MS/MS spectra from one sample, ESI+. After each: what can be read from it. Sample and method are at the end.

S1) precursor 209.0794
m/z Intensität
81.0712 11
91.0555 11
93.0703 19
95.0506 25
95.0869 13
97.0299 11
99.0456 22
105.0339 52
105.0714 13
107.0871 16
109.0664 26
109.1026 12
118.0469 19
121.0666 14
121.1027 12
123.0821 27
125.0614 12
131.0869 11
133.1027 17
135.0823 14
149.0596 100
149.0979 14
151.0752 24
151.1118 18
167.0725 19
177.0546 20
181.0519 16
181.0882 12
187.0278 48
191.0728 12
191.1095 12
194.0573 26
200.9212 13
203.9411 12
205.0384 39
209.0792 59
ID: Mass differences fit CH4O to 177.0546, C2H4O2 to 149.0596. Fragments with one fitting formula: 93.0703 C7H9+. tR 1.0 min.

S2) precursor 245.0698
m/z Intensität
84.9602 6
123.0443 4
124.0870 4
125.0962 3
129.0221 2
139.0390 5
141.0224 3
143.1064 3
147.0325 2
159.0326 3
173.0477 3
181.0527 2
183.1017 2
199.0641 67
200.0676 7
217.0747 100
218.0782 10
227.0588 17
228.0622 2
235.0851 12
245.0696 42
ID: Reads as metal adduct ion. tR 1.0 min.

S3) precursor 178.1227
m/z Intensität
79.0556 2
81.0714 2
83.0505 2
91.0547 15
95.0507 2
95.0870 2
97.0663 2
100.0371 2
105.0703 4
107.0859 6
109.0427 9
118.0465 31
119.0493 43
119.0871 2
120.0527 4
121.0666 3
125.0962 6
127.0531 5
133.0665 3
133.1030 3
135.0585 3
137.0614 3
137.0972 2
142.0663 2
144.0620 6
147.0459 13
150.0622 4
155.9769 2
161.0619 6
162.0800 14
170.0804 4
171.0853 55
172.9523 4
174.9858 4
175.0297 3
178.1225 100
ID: Tentative composition C11H16NO+. tR 1.0 min.

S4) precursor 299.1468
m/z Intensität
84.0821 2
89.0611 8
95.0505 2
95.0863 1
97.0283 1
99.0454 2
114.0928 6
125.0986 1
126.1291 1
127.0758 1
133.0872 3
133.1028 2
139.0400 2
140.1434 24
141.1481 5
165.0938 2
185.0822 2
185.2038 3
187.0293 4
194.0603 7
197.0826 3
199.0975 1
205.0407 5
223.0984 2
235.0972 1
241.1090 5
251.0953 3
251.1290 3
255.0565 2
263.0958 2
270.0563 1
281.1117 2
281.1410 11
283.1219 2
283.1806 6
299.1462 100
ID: Fragments with one fitting formula: 140.1434 C9H18N+, 127.0758 C7H11O2+, 95.0863 C7H11+. tR 1.1 min.

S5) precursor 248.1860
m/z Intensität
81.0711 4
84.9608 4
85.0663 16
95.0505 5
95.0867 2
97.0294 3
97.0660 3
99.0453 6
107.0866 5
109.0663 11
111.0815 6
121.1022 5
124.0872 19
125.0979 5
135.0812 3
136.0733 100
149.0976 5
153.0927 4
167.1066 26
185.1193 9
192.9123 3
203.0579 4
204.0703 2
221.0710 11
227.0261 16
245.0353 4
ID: Tentative composition C12H26NO4+. tR 1.1 min.

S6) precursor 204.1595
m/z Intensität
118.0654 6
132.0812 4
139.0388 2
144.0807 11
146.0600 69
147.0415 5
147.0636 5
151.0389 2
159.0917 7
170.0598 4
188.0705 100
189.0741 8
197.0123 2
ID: Tentative composition C10H22NO3+. This scan alone may not settle the call. Much of the strong signal is not assigned to this ion. tR 1.1 min.

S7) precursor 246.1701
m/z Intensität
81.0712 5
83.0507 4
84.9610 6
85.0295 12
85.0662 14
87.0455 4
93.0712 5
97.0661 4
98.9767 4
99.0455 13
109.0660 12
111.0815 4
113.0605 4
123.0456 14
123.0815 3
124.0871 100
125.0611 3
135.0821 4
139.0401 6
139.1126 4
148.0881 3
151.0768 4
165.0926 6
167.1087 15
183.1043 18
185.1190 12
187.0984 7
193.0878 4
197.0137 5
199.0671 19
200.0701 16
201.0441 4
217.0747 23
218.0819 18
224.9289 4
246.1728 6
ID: Tentative composition C12H24NO4+. This scan alone may not settle the call. tR 1.1 min.

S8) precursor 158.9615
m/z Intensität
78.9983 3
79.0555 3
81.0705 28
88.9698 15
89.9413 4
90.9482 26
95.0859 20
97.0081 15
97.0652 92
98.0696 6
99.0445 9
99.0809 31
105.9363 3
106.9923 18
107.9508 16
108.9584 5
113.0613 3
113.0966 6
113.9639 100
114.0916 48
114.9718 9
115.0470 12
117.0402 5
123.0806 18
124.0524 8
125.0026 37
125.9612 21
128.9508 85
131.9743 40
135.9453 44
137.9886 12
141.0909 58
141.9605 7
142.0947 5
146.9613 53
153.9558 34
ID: Reads as iron adduct ion (FeC3H5NO3+). tR 1.1 min.

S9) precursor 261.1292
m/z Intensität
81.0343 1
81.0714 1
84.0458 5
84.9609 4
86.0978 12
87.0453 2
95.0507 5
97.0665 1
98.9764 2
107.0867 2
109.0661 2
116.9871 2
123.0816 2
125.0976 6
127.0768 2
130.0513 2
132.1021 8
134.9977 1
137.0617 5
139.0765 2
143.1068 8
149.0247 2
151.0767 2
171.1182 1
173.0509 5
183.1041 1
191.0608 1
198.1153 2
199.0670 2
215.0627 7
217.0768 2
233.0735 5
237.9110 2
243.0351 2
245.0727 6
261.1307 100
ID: Fragments with one fitting formula: 81.0343 C5H5O+. tR 1.1 min.

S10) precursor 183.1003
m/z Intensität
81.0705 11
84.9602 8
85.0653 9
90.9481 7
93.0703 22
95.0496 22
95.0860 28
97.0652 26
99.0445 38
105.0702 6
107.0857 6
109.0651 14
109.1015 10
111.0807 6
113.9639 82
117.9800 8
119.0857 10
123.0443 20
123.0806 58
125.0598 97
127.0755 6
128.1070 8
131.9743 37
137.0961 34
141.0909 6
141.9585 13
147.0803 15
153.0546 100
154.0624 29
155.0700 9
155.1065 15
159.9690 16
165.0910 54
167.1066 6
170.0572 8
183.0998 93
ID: Mass differences fit H2O to 165.0910, CO to 155.1065, 2 H2O to 147.0803, CH2O2 to 137.0961. Fragments with one fitting formula: 125.0598 C7H9O2+, 99.0445 C5H7O2+, 95.0860 C7H11+. tR 1.1 min.

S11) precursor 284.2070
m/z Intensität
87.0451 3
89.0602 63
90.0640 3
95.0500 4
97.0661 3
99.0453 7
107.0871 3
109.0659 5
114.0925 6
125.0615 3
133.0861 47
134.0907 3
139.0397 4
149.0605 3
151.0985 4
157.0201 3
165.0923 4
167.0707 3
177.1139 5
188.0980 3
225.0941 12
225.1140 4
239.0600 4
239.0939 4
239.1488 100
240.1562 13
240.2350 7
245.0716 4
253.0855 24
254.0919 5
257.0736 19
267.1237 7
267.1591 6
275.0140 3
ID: Likely formula C12H26O6 ([M+NH4]+, ion C12H30NO6+). This scan alone may not settle the call. tR 1.1 min.
Structure candidates for C12H26O6 [M+NH4]+, most likely first: 0.25 3,6,9,12,15-Pentaoxaheptadecan-1-ol, CCOCCOCCOCCOCCOCCO | 0.75 none of these

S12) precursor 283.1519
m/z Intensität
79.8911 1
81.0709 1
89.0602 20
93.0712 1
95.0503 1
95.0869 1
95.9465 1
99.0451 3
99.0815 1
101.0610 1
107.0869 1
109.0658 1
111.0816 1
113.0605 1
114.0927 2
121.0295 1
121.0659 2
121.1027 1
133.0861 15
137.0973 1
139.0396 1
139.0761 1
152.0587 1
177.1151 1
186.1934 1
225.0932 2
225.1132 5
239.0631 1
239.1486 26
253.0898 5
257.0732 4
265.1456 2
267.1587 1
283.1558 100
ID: Fragments with one fitting formula: 133.0861 C6H13O3+, 89.0602 C4H9O2+. Commonly read as 133.0861 (polyethylene glycol unit), 89.0602 (polyethylene glycol unit), though other structures fit. tR 1.1 min.

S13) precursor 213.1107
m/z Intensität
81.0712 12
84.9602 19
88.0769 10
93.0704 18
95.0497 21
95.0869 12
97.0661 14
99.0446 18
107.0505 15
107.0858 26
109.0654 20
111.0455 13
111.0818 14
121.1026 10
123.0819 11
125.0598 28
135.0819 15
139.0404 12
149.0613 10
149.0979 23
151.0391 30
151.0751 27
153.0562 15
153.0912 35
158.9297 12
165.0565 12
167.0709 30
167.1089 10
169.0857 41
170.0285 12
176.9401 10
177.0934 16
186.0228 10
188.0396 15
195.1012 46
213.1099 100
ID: Mass differences fit H2O to 195.1012. Fragments with one fitting formula: 167.0709 C9H11O3+, 125.0598 C7H9O2+, 107.0858 C8H11+. tR 1.1 min.

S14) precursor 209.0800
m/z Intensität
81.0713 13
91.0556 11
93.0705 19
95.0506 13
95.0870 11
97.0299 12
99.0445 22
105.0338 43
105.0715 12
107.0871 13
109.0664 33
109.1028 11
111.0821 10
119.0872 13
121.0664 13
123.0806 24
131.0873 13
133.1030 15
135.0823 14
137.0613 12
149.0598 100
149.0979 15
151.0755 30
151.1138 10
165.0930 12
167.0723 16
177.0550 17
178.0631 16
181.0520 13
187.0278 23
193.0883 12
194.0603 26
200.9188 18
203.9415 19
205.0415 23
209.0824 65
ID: Composition C11H13O4+; not identified further. This scan alone may not settle the call. tR 1.1 min.

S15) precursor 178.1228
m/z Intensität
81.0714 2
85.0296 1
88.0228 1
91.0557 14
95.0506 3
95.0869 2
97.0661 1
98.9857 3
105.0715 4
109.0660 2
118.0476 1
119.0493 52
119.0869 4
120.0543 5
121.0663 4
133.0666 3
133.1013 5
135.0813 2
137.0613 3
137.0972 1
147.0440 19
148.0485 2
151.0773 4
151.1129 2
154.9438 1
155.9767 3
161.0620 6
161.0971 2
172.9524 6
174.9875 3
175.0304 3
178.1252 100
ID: Mass differences fit C3H9N to 119.0493. Fragments with one fitting formula: 133.1013 C10H13+. tR 1.1 min.

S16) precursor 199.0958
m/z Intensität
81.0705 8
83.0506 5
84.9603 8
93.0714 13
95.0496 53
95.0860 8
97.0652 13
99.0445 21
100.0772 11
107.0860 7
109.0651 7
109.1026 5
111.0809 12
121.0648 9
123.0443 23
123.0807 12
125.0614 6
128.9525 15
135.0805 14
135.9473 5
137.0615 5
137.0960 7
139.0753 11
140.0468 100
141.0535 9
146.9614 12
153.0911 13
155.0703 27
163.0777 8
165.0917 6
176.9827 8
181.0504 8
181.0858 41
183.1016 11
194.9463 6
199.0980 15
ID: Likely formula C10H14O4 ([M+H]+, ion C10H15O4+). This scan alone may not settle the call. tR 1.1 min.

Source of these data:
Study organism: Bike
Acquired on: Q Exactive
Study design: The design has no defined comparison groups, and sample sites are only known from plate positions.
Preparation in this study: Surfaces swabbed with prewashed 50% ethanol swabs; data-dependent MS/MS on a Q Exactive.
Material: swab of bike, helmet or lock surface
Extract: 50% ethanol swab
Setting: bike and helmet surfaces
Project: Wide MS Course Human Habitat Group 1
